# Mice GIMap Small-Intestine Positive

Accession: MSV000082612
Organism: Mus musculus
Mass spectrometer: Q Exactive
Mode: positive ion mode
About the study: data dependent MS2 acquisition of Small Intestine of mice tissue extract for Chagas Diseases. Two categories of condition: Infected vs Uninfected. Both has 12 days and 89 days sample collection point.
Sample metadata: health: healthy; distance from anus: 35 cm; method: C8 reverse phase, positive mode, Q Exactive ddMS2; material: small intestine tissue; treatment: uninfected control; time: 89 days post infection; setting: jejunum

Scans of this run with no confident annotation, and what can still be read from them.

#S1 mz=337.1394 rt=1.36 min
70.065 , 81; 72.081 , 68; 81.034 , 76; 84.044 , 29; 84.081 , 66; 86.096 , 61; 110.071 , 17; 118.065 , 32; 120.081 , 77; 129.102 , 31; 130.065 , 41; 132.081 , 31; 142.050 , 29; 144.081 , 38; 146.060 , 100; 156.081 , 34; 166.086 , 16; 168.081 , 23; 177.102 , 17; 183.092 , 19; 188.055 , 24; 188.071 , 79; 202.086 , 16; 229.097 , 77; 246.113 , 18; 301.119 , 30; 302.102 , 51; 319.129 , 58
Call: Ion C16H21N2O6+, likely [M+H]+ of C16H20N2O6; structure open. A better scan would help confirm this.
Ranked candidates for C16H20N2O6 [M+H]+: NC(Cc1cn(C2OCC(O)C(O)C2O)c2ccccc12)C(=O)O (7%); NC(Cc1c(C2OCC(O)C(O)C2O)[nH]c2ccccc12)C(=O)O (6%); NC(Cc1cn(C2OC(CO)C(O)C2O)c2ccccc12)C(=O)O (in silico) (4%); O=C(O)C1Cc2c([nH]c3ccccc23)C(C(O)C(O)C(O)CO)N1 (4%); none of these (79%)
Peak assignments: m/z 319.129 C16H19N2O5+ (H2O lost); m/z 302.102 C16H16NO5+ (H2O + NH3 lost); m/z 301.119 C16H17N2O4+ (2 H2O lost); m/z 246.113 C14H16NO3+ (C2H5NO3 lost); m/z 229.097 C13H13N2O2+ (C3H8O4 lost); m/z 202.086 C12H12NO2+ (C4H9NO4 lost); m/z 188.071 C11H10NO2+ (C5H11NO4 lost); m/z 188.055 C7H10NO5+ (C9H11NO lost); m/z 183.092 C12H11N2+ (C4H10O6 lost); m/z 177.102 C10H13N2O+ (C6H8O5 lost); m/z 168.081 C12H10N+ (C4H11NO6 lost); m/z 166.086 C9H12NO2+ (C7H9NO4 lost); m/z 156.081 C11H10N+ (C5H11NO6 lost); m/z 146.060 C9H8NO+ (C7H13NO5 lost); m/z 144.081 C10H10N+ (C6H11NO6 lost); m/z 142.050 C6H8NO3+ (C10H13NO3 lost); m/z 132.081 C9H10N+; m/z 130.065 C9H8N+; m/z 129.102 C6H13N2O+; m/z 120.081 C8H10N+; m/z 118.065 C8H8N+; m/z 86.096 C5H12N+; m/z 84.081 C5H10N+; m/z 84.044 C4H6NO+; m/z 81.034 C5H5O+; m/z 72.081 C4H10N+; m/z 70.065 C4H8N+

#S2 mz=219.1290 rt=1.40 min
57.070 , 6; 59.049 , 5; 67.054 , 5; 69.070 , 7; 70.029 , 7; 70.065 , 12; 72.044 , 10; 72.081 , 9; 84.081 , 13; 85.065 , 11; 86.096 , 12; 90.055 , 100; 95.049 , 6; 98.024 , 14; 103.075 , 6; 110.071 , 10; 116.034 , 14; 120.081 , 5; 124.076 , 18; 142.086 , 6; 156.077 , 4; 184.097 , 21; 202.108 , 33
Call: By mass alone: 86.096 C5H12N+, 84.081 C5H10N+, 72.081 C4H10N+, 72.044 C3H6NO+, 70.065 C4H8N+, 70.029 C3H4NO+.

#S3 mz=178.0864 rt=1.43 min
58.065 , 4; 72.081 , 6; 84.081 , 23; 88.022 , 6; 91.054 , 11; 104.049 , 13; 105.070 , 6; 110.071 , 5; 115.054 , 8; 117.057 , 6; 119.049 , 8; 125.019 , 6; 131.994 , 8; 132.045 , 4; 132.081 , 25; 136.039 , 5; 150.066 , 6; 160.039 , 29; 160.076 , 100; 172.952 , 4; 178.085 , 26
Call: Likely 5-Hydroxytryptophol, OCCc1c[nH]c2ccc(O)cc12 (C10H11NO2, [M+H]+).
Ranked candidates for C10H11NO2 [M+H]+: 5-Hydroxytryptophol, OCCc1c[nH]c2ccc(O)cc12 (84%); none of these (16%)
Peak assignments: m/z 178.085 precursor; m/z 160.076 C10H10NO+ (H2O lost); m/z 136.039 C7H6NO2+ (C3H6 lost); m/z 132.081 C9H10N+ (CH2O2 lost); m/z 132.045 C8H6NO+ (C2H6O lost); m/z 119.049 C8H7O+ (C2H5NO lost); m/z 115.054 C9H7+ (CH5NO2 lost); m/z 105.070 C8H9+ (C2H3NO2 lost); m/z 104.049 C7H6N+ (C3H6O2 lost); m/z 91.054 C7H7+ (C3H5NO2 lost); m/z 58.065 C3H8N+ (C7H4O2 lost)

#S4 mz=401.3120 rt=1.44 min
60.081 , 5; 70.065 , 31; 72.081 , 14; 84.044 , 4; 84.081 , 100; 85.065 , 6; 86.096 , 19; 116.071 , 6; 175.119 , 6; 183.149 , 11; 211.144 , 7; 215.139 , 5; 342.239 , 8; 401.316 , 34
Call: Tentative composition C20H41N4O4+.
Peak assignments: m/z 401.316 precursor; m/z 342.239 C17H32N3O4+ (C3H9N lost); m/z 215.139 C10H19N2O3+ (C10H22N2O lost); m/z 211.144 C11H19N2O2+ (C9H22N2O2 lost); m/z 183.149 C10H19N2O+; m/z 175.119 C6H15N4O2+; m/z 116.071 C5H10NO2+; m/z 86.096 C5H12N+; m/z 85.065 C5H9O+; m/z 84.081 C5H10N+; m/z 84.044 C4H6NO+; m/z 72.081 C4H10N+; m/z 70.065 C4H8N+; m/z 60.081 C3H10N+

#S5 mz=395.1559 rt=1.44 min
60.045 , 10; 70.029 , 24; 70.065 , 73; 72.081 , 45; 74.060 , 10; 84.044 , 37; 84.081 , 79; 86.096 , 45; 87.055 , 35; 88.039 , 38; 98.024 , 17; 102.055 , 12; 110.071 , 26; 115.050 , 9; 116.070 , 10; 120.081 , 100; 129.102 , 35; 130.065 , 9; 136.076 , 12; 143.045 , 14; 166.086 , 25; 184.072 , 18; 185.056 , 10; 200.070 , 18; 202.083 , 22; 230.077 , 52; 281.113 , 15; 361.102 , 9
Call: [M+H]+ of C17H22N4O7; probably Asn-Asp-Phe, NC(=O)CC(N)C(=O)NC(CC(=O)O)C(=O)NC(Cc1ccccc1)C(=O)O or a near isomer. Likely class: Polypeptides.
Ranked candidates for C17H22N4O7 [M+H]+: Asn-Asp-Phe, NC(=O)CC(N)C(=O)NC(CC(=O)O)C(=O)NC(Cc1ccccc1)C(=O)O (74%); Asp-Asn-Phe, NC(=O)CC(NC(=O)C(N)CC(=O)O)C(=O)NC(Cc1ccccc1)C(=O)O (3%); none of these (23%)
Peak assignments: m/z 281.113 C13H17N2O5+ (C4H6N2O2 lost); m/z 230.077 C8H12N3O5+ (C9H11NO2 lost); m/z 202.083 C7H12N3O4+ (C10H11NO3 lost); m/z 200.070 C12H10NO2+ (C5H13N3O5 lost); m/z 185.056 C7H9N2O4+; m/z 184.072 C7H10N3O3+; m/z 166.086 C9H12NO2+; m/z 143.045 C5H7N2O3+; m/z 136.076 C8H10NO+; m/z 130.065 C9H8N+; m/z 129.102 C6H13N2O+; m/z 120.081 C8H10N+; m/z 116.070 C5H10NO2+; m/z 115.050 C4H7N2O2+; m/z 110.071 C5H8N3+; m/z 102.055 C4H8NO2+; m/z 98.024 C4H4NO2+; m/z 88.039 C3H6NO2+; m/z 87.055 C3H7N2O+; m/z 86.096 C5H12N+; m/z 84.081 C5H10N+; m/z 84.044 C4H6NO+; m/z 74.060 C3H8NO+; m/z 72.081 C4H10N+; m/z 70.065 C4H8N+; m/z 70.029 C3H4NO+; m/z 60.045 C2H6NO+

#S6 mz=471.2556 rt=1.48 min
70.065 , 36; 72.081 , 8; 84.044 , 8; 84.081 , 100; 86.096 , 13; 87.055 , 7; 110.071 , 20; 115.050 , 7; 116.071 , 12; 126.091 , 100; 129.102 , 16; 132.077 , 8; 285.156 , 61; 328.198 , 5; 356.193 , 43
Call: Ion C20H35N6O7+, likely [M+H]+ of C20H34N6O7; structure open.
Peak assignments: m/z 356.193 C15H26N5O5+ (C5H9NO2 lost); m/z 328.198 C14H26N5O4+ (C6H9NO3 lost); m/z 285.156 C12H21N4O4+ (C8H14N2O3 lost); m/z 132.077 C4H10N3O2+; m/z 129.102 C6H13N2O+; m/z 126.091 C7H12NO+; m/z 116.071 C5H10NO2+; m/z 115.050 C4H7N2O2+; m/z 110.071 C5H8N3+; m/z 87.055 C3H7N2O+; m/z 86.096 C5H12N+; m/z 84.081 C5H10N+; m/z 84.044 C4H6NO+; m/z 72.081 C4H10N+; m/z 70.065 C4H8N+

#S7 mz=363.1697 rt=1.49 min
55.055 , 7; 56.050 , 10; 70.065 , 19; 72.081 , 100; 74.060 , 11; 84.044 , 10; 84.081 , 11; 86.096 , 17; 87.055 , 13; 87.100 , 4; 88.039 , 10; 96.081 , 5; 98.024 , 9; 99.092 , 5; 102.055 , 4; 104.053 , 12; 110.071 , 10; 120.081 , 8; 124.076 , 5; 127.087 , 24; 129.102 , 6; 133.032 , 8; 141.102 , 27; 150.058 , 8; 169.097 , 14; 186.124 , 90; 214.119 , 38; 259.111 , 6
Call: Tentatively Asn-Val-Met, CSCCC(NC(=O)C(NC(=O)C(N)CC(N)=O)C(C)C)C(=O)O or a related isomer (C14H26N4O5S, [M+H]+).
Ranked candidates for C14H26N4O5S [M+H]+: Asn-Val-Met, CSCCC(NC(=O)C(NC(=O)C(N)CC(N)=O)C(C)C)C(=O)O (63%); none of these (37%)
Peak assignments: m/z 259.111 C11H19N2O3S+ (C3H8N2O2 lost); m/z 214.119 C9H16N3O3+ (C5H11NO2S lost); m/z 186.124 C8H16N3O2+ (C6H11NO3S lost); m/z 169.097 C8H13N2O2+ (C6H14N2O3S lost); m/z 150.058 C5H12NO2S+; m/z 141.102 C7H13N2O+; m/z 133.032 C5H9O2S+; m/z 129.102 C6H13N2O+; m/z 127.087 C6H11N2O+; m/z 124.076 C7H10NO+; m/z 120.081 C8H10N+; m/z 110.071 C5H8N3+; m/z 104.053 C4H10NS+; m/z 102.055 C4H8NO2+; m/z 99.092 C5H11N2+; m/z 98.024 C4H4NO2+; m/z 96.081 C6H10N+; m/z 88.039 C3H6NO2+; m/z 87.055 C3H7N2O+; m/z 86.096 C5H12N+; m/z 84.081 C5H10N+; m/z 84.044 C4H6NO+; m/z 74.060 C3H8NO+; m/z 72.081 C4H10N+; m/z 70.065 C4H8N+; m/z 56.050 C3H6N+; m/z 55.055 C4H7+

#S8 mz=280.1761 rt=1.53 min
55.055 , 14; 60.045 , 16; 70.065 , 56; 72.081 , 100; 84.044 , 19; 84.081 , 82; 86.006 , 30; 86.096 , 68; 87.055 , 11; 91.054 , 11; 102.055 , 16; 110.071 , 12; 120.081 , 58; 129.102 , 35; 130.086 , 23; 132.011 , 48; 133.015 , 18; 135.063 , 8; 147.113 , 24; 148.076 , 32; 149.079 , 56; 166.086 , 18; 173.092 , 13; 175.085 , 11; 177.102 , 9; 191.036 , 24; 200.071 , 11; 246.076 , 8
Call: By mass alone: 147.113 C6H15N2O2+, 130.086 C6H12NO2+, 129.102 C6H13N2O+, 110.071 C5H8N3+, 102.055 C4H8NO2+, 87.055 C3H7N2O+, 86.096 C5H12N+, 84.081 C5H10N+, 72.081 C4H10N+, 70.065 C4H8N+, 60.045 C2H6NO+, 55.055 C4H7+. Commonly read as 86.096 (leucine or isoleucine immonium), 84.081 (lysine or pipecolate immonium), 70.065 (proline immonium), though other structures fit.

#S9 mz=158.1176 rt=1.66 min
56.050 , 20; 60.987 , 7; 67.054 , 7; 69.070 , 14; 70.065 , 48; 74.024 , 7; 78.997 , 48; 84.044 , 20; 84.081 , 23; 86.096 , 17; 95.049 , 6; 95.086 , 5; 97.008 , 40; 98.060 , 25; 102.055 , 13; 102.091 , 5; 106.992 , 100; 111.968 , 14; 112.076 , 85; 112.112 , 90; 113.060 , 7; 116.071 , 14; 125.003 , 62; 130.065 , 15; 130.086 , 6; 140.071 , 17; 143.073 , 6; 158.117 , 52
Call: Composition C8H16NO2+; not identified further.
Peak assignments: m/z 158.117 precursor; m/z 130.086 C6H12NO2+ (C2H4 lost); m/z 116.071 C5H10NO2+ (C3H6 lost); m/z 113.060 C6H9O2+ (C2H7N lost); m/z 112.112 C7H14N+ (CH2O2 lost); m/z 112.076 C6H10NO+ (C2H6O lost); m/z 102.091 C5H12NO+ (C3H4O lost); m/z 102.055 C4H8NO2+ (C4H8 lost); m/z 98.060 C5H8NO+ (C3H8O lost); m/z 95.086 C7H11+ (CH5NO2 lost); m/z 95.049 C6H7O+ (C2H9NO lost); m/z 86.096 C5H12N+ (C3H4O2 lost); m/z 84.081 C5H10N+ (C3H6O2 lost); m/z 84.044 C4H6NO+ (C4H10O lost); m/z 74.024 C2H4NO2+ (C6H12 lost); m/z 70.065 C4H8N+ (C4H8O2 lost); m/z 69.070 C5H9+ (C3H7NO2 lost); m/z 67.054 C5H7+ (C3H9NO2 lost); m/z 56.050 C3H6N+ (C5H10O2 lost)

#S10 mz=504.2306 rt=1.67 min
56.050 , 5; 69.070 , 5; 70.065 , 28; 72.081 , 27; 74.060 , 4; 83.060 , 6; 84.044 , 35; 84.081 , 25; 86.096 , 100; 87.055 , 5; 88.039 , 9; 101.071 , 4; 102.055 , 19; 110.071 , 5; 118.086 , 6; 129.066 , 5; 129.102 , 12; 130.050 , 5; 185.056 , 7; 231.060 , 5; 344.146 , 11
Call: Ion C20H34N5O10+, likely [M+H]+ of C20H33N5O10; structure open.
Peak assignments: m/z 344.146 C14H22N3O7+ (C6H12N2O3 lost); m/z 185.056 C7H9N2O4+; m/z 130.050 C5H8NO3+; m/z 129.102 C6H13N2O+; m/z 129.066 C5H9N2O2+; m/z 118.086 C5H12NO2+; m/z 110.071 C5H8N3+; m/z 102.055 C4H8NO2+; m/z 101.071 C4H9N2O+; m/z 88.039 C3H6NO2+; m/z 87.055 C3H7N2O+; m/z 86.096 C5H12N+; m/z 84.081 C5H10N+; m/z 84.044 C4H6NO+; m/z 83.060 C4H7N2+; m/z 74.060 C3H8NO+; m/z 72.081 C4H10N+; m/z 70.065 C4H8N+; m/z 69.070 C5H9+; m/z 56.050 C3H6N+

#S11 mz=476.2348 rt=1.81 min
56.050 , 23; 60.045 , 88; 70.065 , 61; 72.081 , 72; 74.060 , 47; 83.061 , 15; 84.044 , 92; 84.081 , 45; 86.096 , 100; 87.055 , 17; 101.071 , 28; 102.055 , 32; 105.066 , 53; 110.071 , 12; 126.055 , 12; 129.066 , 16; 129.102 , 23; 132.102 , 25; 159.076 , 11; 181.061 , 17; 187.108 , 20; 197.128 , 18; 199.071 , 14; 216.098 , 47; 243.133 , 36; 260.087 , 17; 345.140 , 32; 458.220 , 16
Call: Ion C19H34N5O9+, likely [M+H]+ of C19H33N5O9; structure open.
Peak assignments: m/z 345.140 C13H21N4O7+ (C6H13NO2 lost); m/z 260.087 C9H14N3O6+; m/z 243.133 C11H19N2O4+; m/z 216.098 C8H14N3O4+; m/z 199.071 C8H11N2O4+; m/z 197.128 C10H17N2O2+; m/z 187.108 C8H15N2O3+; m/z 181.061 C8H9N2O3+; m/z 159.076 C6H11N2O3+; m/z 132.102 C6H14NO2+; m/z 129.102 C6H13N2O+; m/z 129.066 C5H9N2O2+; m/z 126.055 C6H8NO2+; m/z 110.071 C5H8N3+; m/z 105.066 C3H9N2O2+; m/z 102.055 C4H8NO2+; m/z 101.071 C4H9N2O+; m/z 87.055 C3H7N2O+; m/z 86.096 C5H12N+; m/z 84.081 C5H10N+; m/z 84.044 C4H6NO+; m/z 83.061 C4H7N2+; m/z 74.060 C3H8NO+; m/z 72.081 C4H10N+; m/z 70.065 C4H8N+; m/z 60.045 C2H6NO+; m/z 56.050 C3H6N+

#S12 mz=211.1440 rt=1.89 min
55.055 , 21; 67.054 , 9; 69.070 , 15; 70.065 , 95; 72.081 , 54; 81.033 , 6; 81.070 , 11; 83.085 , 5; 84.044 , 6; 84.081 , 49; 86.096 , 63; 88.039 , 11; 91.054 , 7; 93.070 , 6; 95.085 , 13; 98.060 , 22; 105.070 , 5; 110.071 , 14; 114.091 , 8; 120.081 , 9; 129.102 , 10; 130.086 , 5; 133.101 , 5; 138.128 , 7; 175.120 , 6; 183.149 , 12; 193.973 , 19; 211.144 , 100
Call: [M+H]+ of C11H18N2O2; probably Cyclo(proline-leucine), CC(C)CC1NC(=O)C2CCCN2C1=O or a near isomer.
Ranked candidates for C11H18N2O2 [M+H]+: Cyclo(proline-leucine), CC(C)CC1NC(=O)C2CCCN2C1=O (35%); none of these (65%)
Peak assignments: m/z 211.144 precursor; m/z 183.149 C10H19N2O+ (CO lost); m/z 138.128 C9H16N+ (C2H3NO2 lost); m/z 133.101 C10H13+ (CH6N2O2 lost); m/z 130.086 C6H12NO2+ (C5H7N lost); m/z 129.102 C6H13N2O+ (C5H6O lost); m/z 120.081 C8H10N+ (C3H9NO2 lost); m/z 114.091 C6H12NO+ (C5H7NO lost); m/z 105.070 C8H9+ (C3H10N2O2 lost); m/z 98.060 C5H8NO+ (C6H11NO lost); m/z 95.085 C7H11+ (C4H8N2O2 lost); m/z 93.070 C7H9+ (C4H10N2O2 lost); m/z 91.054 C7H7+ (C4H12N2O2 lost); m/z 88.039 C3H6NO2+ (C8H13N lost); m/z 86.096 C5H12N+ (C6H7NO2 lost); m/z 84.081 C5H10N+ (C6H9NO2 lost); m/z 84.044 C4H6NO+ (C7H13NO lost); m/z 83.085 C6H11+ (C5H8N2O2 lost); m/z 81.070 C6H9+ (C5H10N2O2 lost); m/z 81.033 C5H5O+ (C6H14N2O lost); m/z 72.081 C4H10N+ (C7H9NO2 lost); m/z 70.065 C4H8N+ (C7H11NO2 lost); m/z 69.070 C5H9+ (C6H10N2O2 lost); m/z 67.054 C5H7+ (C6H12N2O2 lost); m/z 55.055 C4H7+ (C7H12N2O2 lost)

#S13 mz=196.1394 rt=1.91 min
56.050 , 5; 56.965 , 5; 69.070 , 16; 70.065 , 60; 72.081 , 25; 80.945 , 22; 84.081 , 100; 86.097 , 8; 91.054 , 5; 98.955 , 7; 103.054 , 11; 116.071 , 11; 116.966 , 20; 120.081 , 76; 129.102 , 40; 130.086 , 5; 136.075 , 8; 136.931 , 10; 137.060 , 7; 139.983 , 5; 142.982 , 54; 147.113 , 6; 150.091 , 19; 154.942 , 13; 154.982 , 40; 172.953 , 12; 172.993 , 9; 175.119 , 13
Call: Unassigned.

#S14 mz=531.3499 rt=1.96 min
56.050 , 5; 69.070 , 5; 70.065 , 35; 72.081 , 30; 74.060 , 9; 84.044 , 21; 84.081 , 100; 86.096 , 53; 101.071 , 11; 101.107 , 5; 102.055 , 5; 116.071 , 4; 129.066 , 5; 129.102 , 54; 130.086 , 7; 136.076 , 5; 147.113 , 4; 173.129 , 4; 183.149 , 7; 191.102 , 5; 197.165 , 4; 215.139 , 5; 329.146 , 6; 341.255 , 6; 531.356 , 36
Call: Ion C24H47N6O7+, likely [M+H]+ of C24H46N6O7; structure open. Likely class: Carboxylic acids and derivatives.
Peak assignments: m/z 531.356 precursor; m/z 341.255 C17H33N4O3+ (C7H14N2O4 lost); m/z 329.146 C13H21N4O6+; m/z 215.139 C10H19N2O3+; m/z 197.165 C11H21N2O+; m/z 191.102 C7H15N2O4+; m/z 183.149 C10H19N2O+; m/z 173.129 C8H17N2O2+; m/z 147.113 C6H15N2O2+; m/z 136.076 C8H10NO+; m/z 130.086 C6H12NO2+; m/z 129.102 C6H13N2O+; m/z 129.066 C5H9N2O2+; m/z 116.071 C5H10NO2+; m/z 102.055 C4H8NO2+; m/z 101.107 C5H13N2+; m/z 101.071 C4H9N2O+; m/z 86.096 C5H12N+; m/z 84.081 C5H10N+; m/z 84.044 C4H6NO+; m/z 74.060 C3H8NO+; m/z 72.081 C4H10N+; m/z 70.065 C4H8N+; m/z 69.070 C5H9+; m/z 56.050 C3H6N+

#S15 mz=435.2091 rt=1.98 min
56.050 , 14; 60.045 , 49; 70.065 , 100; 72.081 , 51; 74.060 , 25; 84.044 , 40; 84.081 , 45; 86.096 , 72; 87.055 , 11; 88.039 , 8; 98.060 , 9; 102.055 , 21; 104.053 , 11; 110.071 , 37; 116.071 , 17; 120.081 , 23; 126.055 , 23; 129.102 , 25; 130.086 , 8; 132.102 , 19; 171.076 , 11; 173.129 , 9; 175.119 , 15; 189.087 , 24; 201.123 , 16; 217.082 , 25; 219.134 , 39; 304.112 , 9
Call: Ion C17H31N4O9+, likely [M+H]+ of C17H30N4O9; structure open.
Peak assignments: m/z 219.134 C9H19N2O4+; m/z 217.082 C8H13N2O5+; m/z 201.123 C9H17N2O3+; m/z 189.087 C7H13N2O4+; m/z 175.119 C6H15N4O2+; m/z 173.129 C8H17N2O2+; m/z 171.076 C7H11N2O3+; m/z 132.102 C6H14NO2+; m/z 130.086 C6H12NO2+; m/z 129.102 C6H13N2O+; m/z 126.055 C6H8NO2+; m/z 120.081 C8H10N+; m/z 116.071 C5H10NO2+; m/z 110.071 C5H8N3+; m/z 102.055 C4H8NO2+; m/z 98.060 C5H8NO+; m/z 88.039 C3H6NO2+; m/z 87.055 C3H7N2O+; m/z 86.096 C5H12N+; m/z 84.081 C5H10N+; m/z 84.044 C4H6NO+; m/z 74.060 C3H8NO+; m/z 72.081 C4H10N+; m/z 70.065 C4H8N+; m/z 60.045 C2H6NO+; m/z 56.050 C3H6N+
